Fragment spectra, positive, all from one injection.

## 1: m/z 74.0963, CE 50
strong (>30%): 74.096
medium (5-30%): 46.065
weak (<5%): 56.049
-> Composition C4H12N+; not identified further. Class: Organonitrogen compounds. Possibly formed in the source. It comes off at 846 s.
Assigned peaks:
46.065 C2H8N+
74.096 C4H12N+ precursor

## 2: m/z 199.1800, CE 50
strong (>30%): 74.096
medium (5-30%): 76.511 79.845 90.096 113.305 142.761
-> Composition C11H23N2O+; not identified further. This scan alone may not settle the call. Some main peaks are unassigned, so the spectrum may be mixed. It comes off at 842 s.

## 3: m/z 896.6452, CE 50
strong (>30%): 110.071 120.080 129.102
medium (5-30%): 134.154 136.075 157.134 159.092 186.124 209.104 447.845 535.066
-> By mass alone: 136.075 C8H10NO+, 129.102 C6H13N2O+, 120.080 C8H10N+, 110.071 C5H8N3+. Often a marker: 120.080 (phenylalanine immonium), 110.071 (histidine immonium); isomers are possible. No confident formula. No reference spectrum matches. The spectrum may be mixed. It comes off at 846 s.

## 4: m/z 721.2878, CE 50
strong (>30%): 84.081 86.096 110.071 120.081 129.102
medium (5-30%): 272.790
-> By mass alone: 129.102 C6H13N2O+, 120.081 C8H10N+, 110.071 C5H8N3+, 86.096 C5H12N+, 84.081 C5H10N+. Often a marker: 120.081 (phenylalanine immonium), 110.071 (histidine immonium), 86.096 (leucine or isoleucine immonium); isomers are possible. No confident formula. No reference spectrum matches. The spectrum may be mixed. It comes off at 845 s.

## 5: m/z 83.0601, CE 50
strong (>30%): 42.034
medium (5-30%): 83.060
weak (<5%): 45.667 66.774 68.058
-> Composition C4H7N2+; not identified further. This scan alone may not settle the call. It comes off at 842 s.
Assigned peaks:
42.034 C2H4N+
83.060 C4H7N2+ precursor

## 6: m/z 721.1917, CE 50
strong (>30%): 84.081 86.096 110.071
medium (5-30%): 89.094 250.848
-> By mass alone: 110.071 C5H8N3+, 86.096 C5H12N+, 84.081 C5H10N+. Often a marker: 110.071 (histidine immonium), 86.096 (leucine or isoleucine immonium), 84.081 (lysine or pipecolate immonium); isomers are possible. No confident formula. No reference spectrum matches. The spectrum may be mixed. It comes off at 843 s.

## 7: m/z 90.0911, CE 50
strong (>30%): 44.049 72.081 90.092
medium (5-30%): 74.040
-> Ion C4H12NO+, likely [M+H]+ of C4H11NO; structure open. The spectrum may be mixed. It comes off at 846 s.
Ranked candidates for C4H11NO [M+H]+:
0.41 Dimethylethanolamine, CN(C)CCO
0.09 2-(ethylamino)ethanol, CCNCCO
0.50 other
Assigned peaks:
44.049 C2H6N+
72.081 C4H10N+
90.092 C4H12NO+ precursor

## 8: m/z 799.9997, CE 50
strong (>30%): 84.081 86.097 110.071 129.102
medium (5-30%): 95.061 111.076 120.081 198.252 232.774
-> By mass alone: 129.102 C6H13N2O+, 120.081 C8H10N+, 110.071 C5H8N3+, 86.097 C5H12N+, 84.081 C5H10N+. Often a marker: 120.081 (phenylalanine immonium), 110.071 (histidine immonium), 86.097 (leucine or isoleucine immonium); isomers are possible. No confident formula. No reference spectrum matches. The spectrum may be mixed. It comes off at 846 s.

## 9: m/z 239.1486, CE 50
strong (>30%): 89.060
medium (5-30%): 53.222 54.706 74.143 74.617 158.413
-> Composition C10H23O6+; not identified further. This scan alone may not settle the call. Some main peaks are unassigned, so the spectrum may be mixed. It comes off at 845 s.

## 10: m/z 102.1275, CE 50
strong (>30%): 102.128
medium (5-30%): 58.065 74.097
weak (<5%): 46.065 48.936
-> Likely Triethylamine, CCN(CC)CC (C6H15N, [M+H]+). It comes off at 844 s.
Ranked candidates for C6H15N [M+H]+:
0.71 Triethylamine, CCN(CC)CC
0.29 other
Assigned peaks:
46.065 C2H8N+
58.065 C3H8N+
74.097 C4H12N+
102.128 C6H16N+ precursor

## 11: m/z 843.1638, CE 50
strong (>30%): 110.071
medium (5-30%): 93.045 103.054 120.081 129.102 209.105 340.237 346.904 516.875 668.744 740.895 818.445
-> By mass alone: 129.102 C6H13N2O+, 120.081 C8H10N+, 110.071 C5H8N3+, 103.054 C8H7+, 93.045 C5H5N2+. Often a marker: 120.081 (phenylalanine immonium), 110.071 (histidine immonium); isomers are possible. No confident formula. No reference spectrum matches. The spectrum may be mixed. It comes off at 844 s.

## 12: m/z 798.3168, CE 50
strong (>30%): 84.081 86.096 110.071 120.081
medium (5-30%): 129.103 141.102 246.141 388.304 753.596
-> By mass alone: 141.102 C7H13N2O+, 129.103 C6H13N2O+, 120.081 C8H10N+, 110.071 C5H8N3+, 86.096 C5H12N+, 84.081 C5H10N+. Often a marker: 120.081 (phenylalanine immonium), 110.071 (histidine immonium), 86.096 (leucine or isoleucine immonium); isomers are possible. No confident formula. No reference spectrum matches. The spectrum may be mixed. It comes off at 846 s.

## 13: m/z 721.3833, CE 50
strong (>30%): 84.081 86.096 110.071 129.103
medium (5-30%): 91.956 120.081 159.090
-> By mass alone: 110.071 C5H8N3+, 86.096 C5H12N+, 84.081 C5H10N+. Often a marker: 110.071 (histidine immonium), 86.096 (leucine or isoleucine immonium), 84.081 (lysine or pipecolate immonium); isomers are possible. No confident formula. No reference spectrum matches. The spectrum may be mixed. It comes off at 844 s.

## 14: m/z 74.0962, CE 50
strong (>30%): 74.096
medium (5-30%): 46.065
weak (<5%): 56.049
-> Composition C4H12N+; not identified further. Class: Organonitrogen compounds. Possibly formed in the source. It comes off at 841 s.
Assigned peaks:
46.065 C2H8N+
74.096 C4H12N+ precursor

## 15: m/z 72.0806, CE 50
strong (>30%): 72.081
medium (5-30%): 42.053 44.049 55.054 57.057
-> Ion C4H10N+, likely [M+H]+ of C4H9N; structure open. It comes off at 841 s.
Ranked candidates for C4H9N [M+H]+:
0.19 Pyrrolidine, C1CCNC1
0.06 butan-2-imine, CCC(C)=N
0.05 2,3-dimethylaziridine, CC1NC1C
0.04 butan-1-imine, CCCC=N
0.66 other
Assigned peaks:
44.049 C2H6N+
55.054 C4H7+
72.081 C4H10N+ precursor

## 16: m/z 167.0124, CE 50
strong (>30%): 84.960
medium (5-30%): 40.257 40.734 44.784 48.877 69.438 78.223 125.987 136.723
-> Probably not a sample metabolite as such: calcium adduct ion, CaC5H7N2O2+. This scan alone may not settle the call. It comes off at 841 s.

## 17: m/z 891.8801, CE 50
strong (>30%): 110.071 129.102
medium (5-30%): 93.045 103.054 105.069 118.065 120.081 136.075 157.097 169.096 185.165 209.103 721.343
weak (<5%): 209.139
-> By mass alone: 157.097 C7H13N2O2+, 136.075 C8H10NO+, 129.102 C6H13N2O+, 120.081 C8H10N+, 118.065 C8H8N+, 110.071 C5H8N3+, 105.069 C8H9+, 103.054 C8H7+, 93.045 C5H5N2+. Often a marker: 120.081 (phenylalanine immonium), 110.071 (histidine immonium); isomers are possible. No confident formula. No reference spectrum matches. The spectrum may be mixed. It comes off at 841 s.

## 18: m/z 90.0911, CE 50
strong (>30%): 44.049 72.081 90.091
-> Ion C4H12NO+, likely [M+H]+ of C4H11NO; structure open. The spectrum may be mixed. It comes off at 840 s.
Ranked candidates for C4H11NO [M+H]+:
0.27 2-(ethylamino)ethanol, CCNCCO
0.25 Dimethylethanolamine, CN(C)CCO
0.05 3-(methylamino)propan-1-ol, CNCCCO
0.43 other
Assigned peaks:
44.049 C2H6N+
72.081 C4H10N+
90.091 C4H12NO+ precursor

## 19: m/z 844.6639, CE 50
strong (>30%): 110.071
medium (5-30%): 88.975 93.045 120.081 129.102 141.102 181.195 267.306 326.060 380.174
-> By mass alone: 141.102 C7H13N2O+, 129.102 C6H13N2O+, 120.081 C8H10N+, 110.071 C5H8N3+, 93.045 C5H5N2+. Often a marker: 120.081 (phenylalanine immonium), 110.071 (histidine immonium); isomers are possible. No confident formula. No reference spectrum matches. The spectrum may be mixed. It comes off at 843 s.

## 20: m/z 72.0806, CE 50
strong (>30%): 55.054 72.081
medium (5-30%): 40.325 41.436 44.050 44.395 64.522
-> Ion C4H10N+, likely [M+H]+ of C4H9N; structure open. It comes off at 846 s.
Ranked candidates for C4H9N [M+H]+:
0.18 Pyrrolidine, C1CCNC1
0.03 butan-1-imine, CCCC=N
0.79 other
Assigned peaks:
44.050 C2H6N+
55.054 C4H7+
72.081 C4H10N+ precursor

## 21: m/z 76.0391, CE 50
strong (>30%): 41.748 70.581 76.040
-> Ion formula probably C2H6NO2+. This scan alone may not settle the call. Some main peaks are unassigned, so the spectrum may be mixed. It comes off at 842 s.

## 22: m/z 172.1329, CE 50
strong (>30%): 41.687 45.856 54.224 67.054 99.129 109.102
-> Composition C9H18NO2+; not identified further. Some main peaks are unassigned, so the spectrum may be mixed. It comes off at 843 s.

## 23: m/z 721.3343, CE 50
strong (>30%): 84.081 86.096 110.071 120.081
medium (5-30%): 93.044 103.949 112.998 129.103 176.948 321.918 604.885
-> By mass alone: 129.103 C6H13N2O+, 120.081 C8H10N+, 110.071 C5H8N3+, 93.044 C5H5N2+, 86.096 C5H12N+, 84.081 C5H10N+. Often a marker: 120.081 (phenylalanine immonium), 110.071 (histidine immonium), 86.096 (leucine or isoleucine immonium); isomers are possible. No confident formula. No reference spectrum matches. The spectrum may be mixed. It comes off at 841 s.

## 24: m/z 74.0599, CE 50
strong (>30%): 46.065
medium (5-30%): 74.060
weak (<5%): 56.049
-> [M+H]+ of C3H7NO; best candidate, uncertain: Dimethylformamide, CN(C)C=O. The spectrum may be mixed. It comes off at 842 s.
Ranked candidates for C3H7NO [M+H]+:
0.53 Dimethylformamide, CN(C)C=O
0.13 N-Methylacetamide, CNC(C)=O
0.04 Aminoacetone, CC(=O)CN
0.03 Propanamide, CCC(N)=O
0.27 other
Assigned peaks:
46.065 C2H8N+
56.049 C3H6N+
74.060 C3H8NO+ precursor

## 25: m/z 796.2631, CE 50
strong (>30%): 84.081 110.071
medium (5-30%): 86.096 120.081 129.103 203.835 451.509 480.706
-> By mass alone: 120.081 C8H10N+, 110.071 C5H8N3+, 86.096 C5H12N+, 84.081 C5H10N+. Often a marker: 120.081 (phenylalanine immonium), 110.071 (histidine immonium), 86.096 (leucine or isoleucine immonium); isomers are possible. No confident formula. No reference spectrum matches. It comes off at 842 s.

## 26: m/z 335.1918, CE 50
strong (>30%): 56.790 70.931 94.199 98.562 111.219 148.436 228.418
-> Composition C13H27N4O6+; not identified further. This scan alone may not settle the call. Some main peaks are unassigned, so the spectrum may be mixed. It comes off at 842 s.

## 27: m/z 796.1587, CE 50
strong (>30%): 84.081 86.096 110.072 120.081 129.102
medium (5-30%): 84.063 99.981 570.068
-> By mass alone: 120.081 C8H10N+, 110.072 C5H8N3+, 86.096 C5H12N+, 84.081 C5H10N+. Often a marker: 120.081 (phenylalanine immonium), 110.072 (histidine immonium), 86.096 (leucine or isoleucine immonium); isomers are possible. No confident formula. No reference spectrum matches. The spectrum may be mixed. It comes off at 846 s.

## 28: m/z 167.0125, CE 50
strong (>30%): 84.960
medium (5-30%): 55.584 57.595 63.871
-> Probably not a sample metabolite as such: calcium adduct ion, CaC5H7N2O2+. This scan alone may not settle the call. It comes off at 846 s.

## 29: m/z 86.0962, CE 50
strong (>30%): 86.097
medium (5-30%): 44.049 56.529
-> Ion C5H12N+, likely [M+H]+ of C5H11N; structure open. This scan alone may not settle the call. It comes off at 841 s.
Ranked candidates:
0.28 Piperidine, C1CCNCC1 as [M+H]+
0.05 4-aminopentan-2-ol, CC(N)CC(C)O as [M+H-H2O]+
0.03 3-methylbutan-1-imine, CC(C)CC=N as [M+H]+
0.64 other
Assigned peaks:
44.049 C2H6N+
86.097 C5H12N+ precursor

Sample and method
Organism: Homo sapiens (uninfected)
Instrument: Thermo Orbitrap Exploris 240
Material: red blood cells
Health: uninfected
Time: 12 h
Dose: 41 µM
Sample: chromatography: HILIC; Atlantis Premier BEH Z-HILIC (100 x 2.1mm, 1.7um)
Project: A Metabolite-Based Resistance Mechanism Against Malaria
